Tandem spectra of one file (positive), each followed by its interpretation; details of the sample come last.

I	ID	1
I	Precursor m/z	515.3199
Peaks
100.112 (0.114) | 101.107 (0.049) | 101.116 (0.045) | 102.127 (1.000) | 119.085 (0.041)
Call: Tentative composition C30H44NO6+. What was isolated is the M+1 isotope of that ion. Eluted at 1.2 min. Energy setting: 30.

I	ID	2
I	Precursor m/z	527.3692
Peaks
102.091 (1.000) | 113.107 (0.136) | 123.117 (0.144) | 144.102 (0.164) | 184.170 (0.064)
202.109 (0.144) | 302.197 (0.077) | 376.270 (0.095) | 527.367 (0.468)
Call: Tentative composition C28H51N2O7+. Eluted at 1.2 min. Energy setting: 30.
Peaks: 102.091 C5H12NO+ | 113.107 C6H13N2+ | 123.117 C9H15+ | 144.102 C7H14NO2+ | 527.367 C28H51N2O7+ (precursor)

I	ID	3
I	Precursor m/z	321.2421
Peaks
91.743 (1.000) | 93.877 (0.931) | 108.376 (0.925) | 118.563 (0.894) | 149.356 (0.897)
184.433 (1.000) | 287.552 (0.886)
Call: Composition C20H33O3+; not identified further. A better scan would help confirm this. Some main peaks are unassigned, so the spectrum may be mixed. Eluted at 1.2 min. Energy setting: 30.

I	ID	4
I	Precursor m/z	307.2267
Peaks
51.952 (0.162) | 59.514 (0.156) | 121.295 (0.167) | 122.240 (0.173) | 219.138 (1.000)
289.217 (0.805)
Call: Composition C19H31O3+; not identified further. A better scan would help confirm this. Eluted at 1.2 min. Energy setting: 30.

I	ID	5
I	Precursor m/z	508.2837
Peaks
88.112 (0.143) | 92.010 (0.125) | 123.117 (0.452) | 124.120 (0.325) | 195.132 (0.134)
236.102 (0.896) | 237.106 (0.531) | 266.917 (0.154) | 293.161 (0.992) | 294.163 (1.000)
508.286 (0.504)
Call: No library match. No confident formula. Small ions: 123.117 C9H15+, 88.112 C5H14N+. Eluted at 1.2 min. Energy setting: 30.

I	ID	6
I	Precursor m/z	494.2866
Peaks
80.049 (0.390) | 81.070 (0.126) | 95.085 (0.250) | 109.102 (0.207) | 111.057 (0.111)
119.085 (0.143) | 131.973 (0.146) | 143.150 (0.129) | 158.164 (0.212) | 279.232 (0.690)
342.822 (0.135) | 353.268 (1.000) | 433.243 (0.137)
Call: Probably PE 18:1, C23H44NO8P, as [M+H]+. Eluted at 1.2 min. Energy setting: 30.
Peaks: 80.049 C5H6N+ | 81.070 C6H9+ | 95.085 C7H11+ | 109.102 C8H13+ | 119.085 C9H11+ | 279.232 C18H31O2+ | 353.268 C21H37O4+

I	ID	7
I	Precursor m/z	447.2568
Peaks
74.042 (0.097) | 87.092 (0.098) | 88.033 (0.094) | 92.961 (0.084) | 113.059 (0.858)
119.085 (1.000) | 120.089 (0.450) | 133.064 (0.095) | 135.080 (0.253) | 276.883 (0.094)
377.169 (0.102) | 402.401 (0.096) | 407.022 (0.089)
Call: C25H36NO6+; most likely C25H32O6 as [M+NH4]+. No structure assigned. What was isolated is the M+1 isotope of that ion. Eluted at 1.2 min. Energy setting: 30.

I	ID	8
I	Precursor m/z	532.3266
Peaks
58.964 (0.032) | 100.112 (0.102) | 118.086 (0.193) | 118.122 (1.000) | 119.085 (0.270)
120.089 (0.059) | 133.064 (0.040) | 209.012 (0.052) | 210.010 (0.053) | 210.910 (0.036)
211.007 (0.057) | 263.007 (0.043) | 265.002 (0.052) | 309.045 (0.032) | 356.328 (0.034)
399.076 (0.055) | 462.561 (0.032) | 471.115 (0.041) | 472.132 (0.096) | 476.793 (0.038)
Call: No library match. No confident formula. Small ions: 119.085 C9H11+, 118.122 C6H16NO+, 118.086 C5H12NO2+, 100.112 C6H14N+. The spectrum may be mixed. Eluted at 1.2 min. Energy setting: 30.

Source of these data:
Sample origin: Caenorhabditis elegans
Mass spectrometer: Thermo Orbitrap ID-X Tribrid
Sample metadata: time: day 1 adult; method: positive mode lipidomics, C18; genotype: wild type; material: whole worms (day 1 adults); medium: NGM plates with OP50, 51 mM NaCl; chromatography: Reversed phase; Thermo Accucore Vanquish C18+ UHPLC (100 x 2.1mm, 1.5um)
Study: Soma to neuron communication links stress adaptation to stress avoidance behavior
